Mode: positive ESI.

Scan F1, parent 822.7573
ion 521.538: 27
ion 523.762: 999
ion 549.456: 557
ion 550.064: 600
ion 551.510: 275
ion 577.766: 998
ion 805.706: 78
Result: Ion formula probably C51H100NO6+. Much of the strong signal is not assigned to this ion. Elutes at 1667 s.

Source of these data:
Species: Homo sapiens
Instrument: LTQ Orbitrap Velos
This injection: treatment: viral protein NSP9 plasmid; material: cells; strain: HEK293T; time: 48 h
Project: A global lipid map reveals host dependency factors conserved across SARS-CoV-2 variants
